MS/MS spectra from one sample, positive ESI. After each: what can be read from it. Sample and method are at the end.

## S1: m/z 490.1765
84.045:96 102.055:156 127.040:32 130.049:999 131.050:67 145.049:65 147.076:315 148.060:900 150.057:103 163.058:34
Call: Probably not a sample metabolite as such: magnesium adduct ion, MgC17H30N4O11+. Observed at 0.3 min.

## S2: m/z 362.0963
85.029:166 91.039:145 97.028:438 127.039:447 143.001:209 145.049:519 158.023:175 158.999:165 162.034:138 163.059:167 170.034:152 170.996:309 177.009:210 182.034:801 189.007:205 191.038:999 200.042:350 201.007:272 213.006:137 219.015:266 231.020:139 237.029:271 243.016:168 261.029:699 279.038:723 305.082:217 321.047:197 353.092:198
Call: Mass differences fit C6H10O5 to 200.042, C6H12O6 to 182.034. By mass alone: 91.039 C3H7O3+, 85.029 C4H5O2+. Formula: undetermined. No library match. Observed at 0.3 min.

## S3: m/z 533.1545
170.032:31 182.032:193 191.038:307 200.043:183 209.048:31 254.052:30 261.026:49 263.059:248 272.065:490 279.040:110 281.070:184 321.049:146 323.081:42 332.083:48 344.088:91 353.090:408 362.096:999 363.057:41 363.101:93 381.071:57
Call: Mass differences fit C6H12O6 to 353.090. Tentative formulas, best first: C20H29N4O11S+ (100% of fragment height); C28H25N2O9+ (93% of fragment height). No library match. Observed at 0.4 min.

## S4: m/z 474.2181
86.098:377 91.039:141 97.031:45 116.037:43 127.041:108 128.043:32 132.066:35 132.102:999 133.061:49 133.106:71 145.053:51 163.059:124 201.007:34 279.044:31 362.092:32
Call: By mass alone: 132.102 C6H14NO2+, 91.039 C3H7O3+. Formula: undetermined. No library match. Observed at 0.4 min.

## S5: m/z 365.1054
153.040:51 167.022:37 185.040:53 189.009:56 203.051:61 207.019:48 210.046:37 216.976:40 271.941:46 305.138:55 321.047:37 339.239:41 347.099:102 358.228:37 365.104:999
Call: Ion formula C12H22NaO11+; adduct and structure open. A better scan would help confirm this. Observed at 0.8 min.

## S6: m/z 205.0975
91.057:87 115.056:208 116.063:114 118.065:999[C8H8N+] 130.068:194 132.076:85 138.068:47 142.063:240 143.073:397[C10H9N+•] 144.080:253[C10H10N+] 145.083:80 146.062:310 149.018:56 150.029:50 159.090:84 164.918:56 170.059:85 188.079:72 195.017:65
Call: C11H13N2O2+; most likely C11H12N2O2 as [M+H]+. No structure assigned. A better scan would help confirm this. Observed at 0.9 min.
Possible structures for C11H12N2O2 [M+H]+ (probability): Tryptophan, NC(Cc1c[nH]c2ccccc12)C(=O)O 0.30; not listed 0.70

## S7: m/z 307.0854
96.053:112 96.067:217 108.042:189[C4H4N4+•] 114.027:91 117.018:79 120.043:332[C5H4N4+•] 123.080:335[C8H11O+] 124.087:755[C6H10N3+] 125.067:68 125.093:110 136.037:344[C5H4N4O+•] 137.039:68 148.049:71 184.006:559[C7H6NO3S+] 184.033:73 185.076:70 186.032:360[C11H6O3+•] 188.997:88 204.044:620[C6H10N3O3S+] 205.050:102 213.115:136 216.114:115 218.869:74 225.116:76 241.109:999[C13H13N4O+] 242.113:116 254.160:80 307.086:292[precursor]
Call: Tentatively Cc1cc(C)nc(NS(=O)(=O)c2ccc(NC=O)cc2)n1 (C13H14N4O3S, [M+H]+). Class: Benzene and substituted derivatives. Observed at 2.6 min.
Possible structures for C13H14N4O3S [M+H]+ (probability): Cc1cc(C)nc(NS(=O)(=O)c2ccc(NC=O)cc2)n1 0.69; not listed 0.31

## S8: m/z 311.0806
92.050:101[C6H6N+ (piece *c1ccc(N)cc1)] 108.044:389[C6H6NO+] 109.047:31 127.050:40 141.053:82 154.061:145[C6H8N3O2+ (piece *Nc1cc(OC)nc(OC)n1)] 155.067:45 156.011:278[C6H6NO2S+ (piece *S(=O)(=O)c1ccc(N)cc1)] 156.076:999[C6H10N3O2+ (piece *Nc1cc(OC)nc(OC)n1)] 157.047:42 157.078:93 173.058:157[C9H7N3O+•] 218.023:90[C6H8N3O4S+ (piece *S(=O)(=O)Nc1cc(OC)nc(OC)n1)] 230.080:53 245.103:150[C12H13N4O2+] 311.081:171[precursor]
Call: Likely Sulfadimethoxine, COc1cc(NS(=O)(=O)c2ccc(N)cc2)nc(OC)n1 (C12H14N4O4S, [M+H]+). Class: Benzene and substituted derivatives. Observed at 3.9 min.
Possible structures for C12H14N4O4S [M+H]+ (probability): Sulfadimethoxine, COc1cc(NS(=O)(=O)c2ccc(N)cc2)nc(OC)n1 0.78; sulphamoprine, COc1cc(OC)nc(NS(=O)(=O)c2ccc(N)cc2)n1 0.09; Sulfadoxine, COc1ncnc(NS(=O)(=O)c2ccc(N)cc2)c1OC 0.05; not listed 0.08

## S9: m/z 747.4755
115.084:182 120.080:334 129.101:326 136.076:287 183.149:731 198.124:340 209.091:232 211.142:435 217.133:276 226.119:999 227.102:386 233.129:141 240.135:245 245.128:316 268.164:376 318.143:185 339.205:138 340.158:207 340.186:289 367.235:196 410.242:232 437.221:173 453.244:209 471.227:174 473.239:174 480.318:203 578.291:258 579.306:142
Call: By mass alone: 136.076 C8H10NO+, 120.080 C8H10N+. Commonly read as 136.076 (tyrosine immonium), 120.080 (phenylalanine immonium), though other structures fit. Formula: undetermined. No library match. Observed at 4.7 min.

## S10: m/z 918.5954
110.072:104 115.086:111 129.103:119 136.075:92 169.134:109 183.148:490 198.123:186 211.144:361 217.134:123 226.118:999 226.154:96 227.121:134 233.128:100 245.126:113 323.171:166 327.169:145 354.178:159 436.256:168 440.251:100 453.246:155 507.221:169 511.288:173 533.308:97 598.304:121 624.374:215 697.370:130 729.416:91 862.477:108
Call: By mass alone: 169.134 C9H17N2O+, 129.103 C6H13N2O+, 115.086 C5H11N2O+. Formula: undetermined. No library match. Observed at 5.0 min.

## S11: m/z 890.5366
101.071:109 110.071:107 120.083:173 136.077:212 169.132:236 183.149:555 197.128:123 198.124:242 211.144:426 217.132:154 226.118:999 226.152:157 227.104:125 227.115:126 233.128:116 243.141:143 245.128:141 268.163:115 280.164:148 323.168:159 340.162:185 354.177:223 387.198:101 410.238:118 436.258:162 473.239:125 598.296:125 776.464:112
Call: By mass alone: 110.071 C5H8N3+, 101.071 C4H9N2O+. Formula: undetermined. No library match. Observed at 5.1 min.

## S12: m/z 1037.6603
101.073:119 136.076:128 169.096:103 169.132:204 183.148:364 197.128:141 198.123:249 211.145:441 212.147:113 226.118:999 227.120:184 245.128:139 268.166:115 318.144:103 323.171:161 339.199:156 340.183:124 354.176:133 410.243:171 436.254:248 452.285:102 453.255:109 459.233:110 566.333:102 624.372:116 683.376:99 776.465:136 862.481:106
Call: By mass alone: 136.076 C8H10NO+. Formula: undetermined. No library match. Observed at 5.1 min.

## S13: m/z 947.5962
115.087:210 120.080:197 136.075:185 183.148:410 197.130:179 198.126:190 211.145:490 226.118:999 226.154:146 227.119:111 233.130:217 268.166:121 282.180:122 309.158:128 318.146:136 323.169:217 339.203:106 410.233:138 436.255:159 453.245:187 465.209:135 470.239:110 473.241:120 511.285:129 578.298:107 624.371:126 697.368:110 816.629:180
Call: By mass alone: 120.080 C8H10N+, 115.087 C5H11N2O+. Commonly read as 120.080 (phenylalanine immonium), though other structures fit. Formula: undetermined. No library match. Observed at 5.1 min.

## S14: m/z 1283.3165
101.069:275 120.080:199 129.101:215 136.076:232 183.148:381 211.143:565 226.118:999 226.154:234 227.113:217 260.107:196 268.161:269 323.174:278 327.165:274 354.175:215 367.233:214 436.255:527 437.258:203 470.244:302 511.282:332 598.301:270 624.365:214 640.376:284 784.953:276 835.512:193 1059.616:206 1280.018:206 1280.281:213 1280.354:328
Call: By mass alone: 136.076 C8H10NO+, 120.080 C8H10N+. Commonly read as 136.076 (tyrosine immonium), 120.080 (phenylalanine immonium), though other structures fit. Formula: undetermined. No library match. Observed at 5.1 min.

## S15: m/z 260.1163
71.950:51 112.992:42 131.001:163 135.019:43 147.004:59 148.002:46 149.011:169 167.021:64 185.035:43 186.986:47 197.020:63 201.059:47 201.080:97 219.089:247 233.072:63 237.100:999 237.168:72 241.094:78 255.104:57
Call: Likely metal adduct ion. Observed at 5.1 min.

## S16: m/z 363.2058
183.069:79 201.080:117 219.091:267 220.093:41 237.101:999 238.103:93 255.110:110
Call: Tentative formulas, best first: C15H31N4O4S+ (73% of fragment height). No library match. Observed at 5.2 min.

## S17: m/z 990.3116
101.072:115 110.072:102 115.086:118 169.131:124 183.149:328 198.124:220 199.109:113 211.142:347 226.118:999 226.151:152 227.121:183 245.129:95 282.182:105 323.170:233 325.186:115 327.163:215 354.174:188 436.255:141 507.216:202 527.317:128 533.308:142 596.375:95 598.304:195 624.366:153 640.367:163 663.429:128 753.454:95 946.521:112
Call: By mass alone: 115.086 C5H11N2O+, 101.072 C4H9N2O+. Formula: undetermined. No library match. Observed at 5.2 min.

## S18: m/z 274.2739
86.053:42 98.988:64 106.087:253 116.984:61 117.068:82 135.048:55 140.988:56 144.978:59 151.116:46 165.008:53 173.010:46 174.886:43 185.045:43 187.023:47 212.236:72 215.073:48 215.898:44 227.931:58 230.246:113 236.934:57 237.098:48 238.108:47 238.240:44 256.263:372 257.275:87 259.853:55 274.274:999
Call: C16H36NO2+; most likely C16H35NO2 as [M+H]+. No structure assigned. Observed at 5.3 min.

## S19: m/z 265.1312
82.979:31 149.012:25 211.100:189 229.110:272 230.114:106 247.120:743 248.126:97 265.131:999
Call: Mass differences fit H2O to 247.120, 2 H2O to 229.110, 3 H2O to 211.100. Tentative formulas, best first: C10H22N2O4P+ (54% of fragment height). The first would be C10H21N2O4P as [M+H]+. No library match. Observed at 6.1 min.

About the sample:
Organism or sample type: Homo sapiens
Mass spectrometer: maXis
Material: breast milk
Clinical group: healthy
Extract: methanol-water (4:1)
Method: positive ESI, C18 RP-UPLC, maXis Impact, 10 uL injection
Tags: breast milk, GNPS, SEED CMI
